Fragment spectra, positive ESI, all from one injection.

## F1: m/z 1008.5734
strong (>30%): 70.0655 [C4H8N+] 101.0711 [C4H9N2O+] 226.1187 [C10H16N3O3+]
medium (5-30%): 84.0446 [C4H6NO+] 86.0964 [C5H12N+] 115.0866 [C5H11N2O+] 169.1335 [C9H17N2O+] 197.1286 [C10H17N2O2+] 230.1139 [C9H16N3O4+] 339.2028 [C16H27N4O4+]
Annotation?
Ion formula probably C46H78N11O14+. Observed at 5.3 min.

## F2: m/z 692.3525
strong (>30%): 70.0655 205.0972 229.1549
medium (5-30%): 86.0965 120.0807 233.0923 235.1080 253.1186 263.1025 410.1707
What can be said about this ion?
Small ions: 120.0807 C8H10N+, 86.0965 C5H12N+, 70.0655 C4H8N+. Possible markers: 120.0807 (phenylalanine immonium), 70.0655 (proline immonium). Ranked ion formulas (unconfirmed): C36H51N3NaO9+, score 0.14. Observed at 5.3 min.

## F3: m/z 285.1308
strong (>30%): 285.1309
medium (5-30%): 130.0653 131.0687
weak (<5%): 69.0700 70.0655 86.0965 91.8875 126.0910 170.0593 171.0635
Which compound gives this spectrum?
Small ions: 130.0653 C9H8N+, 126.0910 C7H12NO+, 86.0965 C5H12N+, 70.0655 C4H8N+. Possible markers: 130.0653 (indole methylene), 86.0965 (leucine or isoleucine immonium). Observed at 5.4 min.

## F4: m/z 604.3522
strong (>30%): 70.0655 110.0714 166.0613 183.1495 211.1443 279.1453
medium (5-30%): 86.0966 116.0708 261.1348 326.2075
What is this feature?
Small ions: 116.0708 C5H10NO2+, 110.0714 C5H8N3+, 86.0966 C5H12N+, 70.0655 C4H8N+. Possible markers: 110.0714 (histidine immonium), 70.0655 (proline immonium). Observed at 5.4 min.

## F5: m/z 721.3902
strong (>30%): 70.0654 [C4H8N+] 155.0815 [C7H11N2O2+] 226.1552 [C11H20N3O2+] 229.1548 [C11H21N2O3+]
medium (5-30%): 72.0811 [C4H10N+] 84.0447 [C4H6NO+] 86.0966 [C5H12N+] 240.0980 [C10H14N3O4+] 254.1499 [C12H20N3O3+] 394.1730 [C17H24N5O6+]
Which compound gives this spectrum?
Ion formula probably C33H53N8O10+. Observed at 5.4 min.

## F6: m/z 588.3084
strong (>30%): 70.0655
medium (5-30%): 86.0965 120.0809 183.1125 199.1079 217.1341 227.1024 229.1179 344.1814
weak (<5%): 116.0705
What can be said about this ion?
Small ions: 120.0809 C8H10N+, 86.0965 C5H12N+, 70.0655 C4H8N+. Possible markers: 70.0655 (proline immonium). Observed at 5.4 min.

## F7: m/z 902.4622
strong (>30%): 70.0655 [C4H8N+] 120.0808 [C8H10N+] 212.1030 [C9H14N3O3+] 229.1548 [C11H21N2O3+]
medium (5-30%): 86.0965 [C5H12N+] 167.0813 [C8H11N2O2+] 184.1081 [C8H14N3O2+] 195.0765 [C9H11N2O3+] 350.1348 [C16H20N3O6+] 440.2503
Identity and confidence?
[M+H]+ of C42H63N9O13; a weak lead is CCC(C)C(NC(=O)C1CCCN1C(=O)C(CC(N)=O)NC(=O)C1CCCN1C(=O)C(NC(=O)C(CC(=O)O)NC(=O)C(CO)NC(=O)C(N)Cc1ccccc1)C(C)CC)C(=O)O or something close to it. Observed at 5.4 min.
Candidates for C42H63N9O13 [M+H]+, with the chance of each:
0.28 CCC(C)C(NC(=O)C1CCCN1C(=O)C(CC(N)=O)NC(=O)C1CCCN1C(=O)C(NC(=O)C(CC(=O)O)NC(=O)C(CO)NC(=O)C(N)Cc1ccccc1)C(C)CC)C(=O)O
0.03 CCC(C)C(NC(=O)C(CC(=O)O)NC(=O)C(CO)NC(=O)C(N)Cc1ccccc1)C(=O)N1CCCC1C(=O)NC(CC(N)=O)C(=O)N1CCCC1C(=O)NC(CC(C)C)C(=O)O (in silico)
0.69 not listed

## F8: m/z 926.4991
strong (>30%): 70.0655 [C4H8N+]
medium (5-30%): 72.0811 [C4H10N+] 98.0600 [C5H8NO+] 120.0809 [C8H10N+] 126.0550 [C6H8NO2+] 169.1337 [C9H17N2O+] 197.1285 [C10H17N2O2+] 217.1341 [C13H17N2O+] 245.1122 245.1305
Best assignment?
[M+H]+ of C45H67N9O12; a weak lead is CCC(C)C(NC(=O)C(Cc1ccccc1)NC(=O)C1CCCN1C(=O)C1CCCN1C(=O)C(N)C(C)C)C(=O)NC(CCC(N)=O)C(=O)N1CCCC1C(=O)NC(CCC(=O)O)C(=O)O or something close to it. Observed at 5.5 min.
Candidates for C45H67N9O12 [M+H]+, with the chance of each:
0.15 CCC(C)C(NC(=O)C(Cc1ccccc1)NC(=O)C1CCCN1C(=O)C1CCCN1C(=O)C(N)C(C)C)C(=O)NC(CCC(N)=O)C(=O)N1CCCC1C(=O)NC(CCC(=O)O)C(=O)O
0.04 CC(C)CC(NC(=O)C(Cc1ccccc1)NC(=O)C1CCCN1C(=O)C1CCCN1C(=O)C(N)C(C)C)C(=O)NC(CCC(N)=O)C(=O)N1CCCC1C(=O)NC(CCC(=O)O)C(=O)O (in silico)
0.81 not listed

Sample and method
Organism: Bacteroides thetaiotaomicron
Mass spectrometer: Q Exactive
Preparation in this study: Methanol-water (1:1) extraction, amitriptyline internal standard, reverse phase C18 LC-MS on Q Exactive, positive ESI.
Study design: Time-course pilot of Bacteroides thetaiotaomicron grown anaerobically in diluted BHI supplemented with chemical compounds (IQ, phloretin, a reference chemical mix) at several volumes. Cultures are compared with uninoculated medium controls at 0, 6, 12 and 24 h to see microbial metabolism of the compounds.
Sample metadata: time: 0 h; setting: anaerobic; strain: VPI-5482; medium: diluted BHI; treatment: reference chemical mix; dose: 50 uL; method: C18 reverse phase, positive ESI, Q Exactive; extract: methanol-water (1:1); material: culture supernatant
Study: Bacteroides thetaiotaomicron
Tags: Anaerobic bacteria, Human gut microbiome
